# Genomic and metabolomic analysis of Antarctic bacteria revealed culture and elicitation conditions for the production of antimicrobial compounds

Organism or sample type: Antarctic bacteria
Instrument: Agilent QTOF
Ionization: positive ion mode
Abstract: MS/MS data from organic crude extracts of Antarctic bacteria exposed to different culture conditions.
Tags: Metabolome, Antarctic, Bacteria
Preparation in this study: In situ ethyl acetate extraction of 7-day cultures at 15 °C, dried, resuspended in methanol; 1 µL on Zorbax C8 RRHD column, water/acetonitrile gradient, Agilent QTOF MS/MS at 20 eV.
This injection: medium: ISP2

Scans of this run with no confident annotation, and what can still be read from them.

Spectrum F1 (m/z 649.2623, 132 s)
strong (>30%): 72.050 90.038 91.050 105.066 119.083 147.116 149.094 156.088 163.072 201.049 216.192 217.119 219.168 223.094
Unassigned.

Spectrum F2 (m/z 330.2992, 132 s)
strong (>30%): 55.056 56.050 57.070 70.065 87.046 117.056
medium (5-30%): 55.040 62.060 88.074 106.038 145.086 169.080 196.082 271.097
Tentative composition C19H40NO3+.

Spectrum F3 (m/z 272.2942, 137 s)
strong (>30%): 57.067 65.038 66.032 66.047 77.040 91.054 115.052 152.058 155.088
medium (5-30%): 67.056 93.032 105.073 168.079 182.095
Tentative composition C17H38NO+. This scan alone may not settle the call. Much of the strong signal is not assigned to this ion.

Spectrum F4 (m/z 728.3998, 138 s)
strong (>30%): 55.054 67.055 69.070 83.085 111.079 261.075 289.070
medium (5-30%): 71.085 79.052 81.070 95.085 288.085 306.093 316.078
By mass alone: 83.085 C6H11+, 71.085 C5H11+, 69.070 C5H9+, 67.055 C5H7+, 55.054 C4H7+. Candidate ion formulas, none certain: C40H58NO11+ (score 0.12, explains 100%).

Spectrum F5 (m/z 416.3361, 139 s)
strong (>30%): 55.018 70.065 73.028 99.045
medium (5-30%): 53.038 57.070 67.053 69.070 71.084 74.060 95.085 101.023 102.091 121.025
Candidate ion formulas, none certain: C23H46NO5+ (score 0.72, explains 78%). Assuming C23H46NO5+: peaks explained: 102.091 C5H12NO+, 101.023 C4H5O3+, 99.045 C5H7O2+, 95.085 C7H11+, 74.060 C3H8NO+, 73.028 C3H5O2+, 71.084 C5H11+, 70.065 C4H8N+, 69.070 C5H9+, 67.053 C5H7+, 57.070 C4H9+, 55.018 C3H3O+, 53.038 C4H5+.

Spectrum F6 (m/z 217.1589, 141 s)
strong (>30%): 51.023 [C4H3+] 53.037 [C4H5+] 55.054 [C4H7+] 65.038 [C5H5+] 77.039 [C6H5+] 90.044 91.053 [C7H7+] 115.054 [C9H7+]
medium (5-30%): 67.055 [C5H7+] 78.043 89.037 [C7H5+] 105.068 [C8H9+] 129.073 131.048 [C9H7O+]
Ion C15H21O+, likely [M+H]+ of C15H20O; structure open.

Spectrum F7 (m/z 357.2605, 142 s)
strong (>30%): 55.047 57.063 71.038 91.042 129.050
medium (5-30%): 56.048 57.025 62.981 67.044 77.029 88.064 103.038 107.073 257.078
Tentative composition C20H37O5+. This scan alone may not settle the call. Much of the strong signal is not assigned to this ion.

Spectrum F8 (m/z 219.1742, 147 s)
strong (>30%): 51.023 [C4H3+] 55.054 [C4H7+] 65.038 [C5H5+] 77.039 [C6H5+] 103.051
medium (5-30%): 52.025 53.038 [C4H5+] 79.051 80.059 91.055 [C7H7+] 92.059 115.050 122.070 128.064
Ion formula C15H23O+; adduct and structure open. This scan alone may not settle the call.

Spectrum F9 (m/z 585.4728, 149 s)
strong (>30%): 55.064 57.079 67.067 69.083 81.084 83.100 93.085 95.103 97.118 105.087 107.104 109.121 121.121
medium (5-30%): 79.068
No confident match or formula.

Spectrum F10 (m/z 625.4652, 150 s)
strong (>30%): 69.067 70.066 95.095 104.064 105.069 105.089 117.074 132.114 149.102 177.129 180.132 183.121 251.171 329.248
By mass alone: 105.089 C5H13O2+, 70.066 C4H8N+.

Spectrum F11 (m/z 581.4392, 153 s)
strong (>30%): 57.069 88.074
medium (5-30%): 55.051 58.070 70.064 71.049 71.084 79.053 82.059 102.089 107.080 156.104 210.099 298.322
By mass alone: 107.080 C3H11N2O2+, 88.074 C4H10NO+, 70.064 C4H8N+, 57.069 C4H9+.

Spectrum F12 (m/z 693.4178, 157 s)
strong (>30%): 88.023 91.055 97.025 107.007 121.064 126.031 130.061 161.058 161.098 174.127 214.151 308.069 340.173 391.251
By mass alone: 91.055 C7H7+.

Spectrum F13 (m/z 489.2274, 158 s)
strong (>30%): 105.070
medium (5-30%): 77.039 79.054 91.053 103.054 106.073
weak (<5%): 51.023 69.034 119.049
By mass alone: 105.070 C8H9+, 79.054 C6H7+, 77.039 C6H5+.

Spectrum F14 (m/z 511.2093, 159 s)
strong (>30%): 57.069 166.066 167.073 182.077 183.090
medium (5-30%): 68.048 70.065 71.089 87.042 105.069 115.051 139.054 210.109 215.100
By mass alone: 70.065 C4H8N+, 57.069 C4H9+.

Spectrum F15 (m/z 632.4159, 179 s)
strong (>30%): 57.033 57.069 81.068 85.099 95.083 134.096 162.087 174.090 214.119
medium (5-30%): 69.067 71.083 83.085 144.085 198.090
By mass alone: 134.096 C9H12N+, 83.085 C6H11+, 57.069 C4H9+, 57.033 C3H5O+.
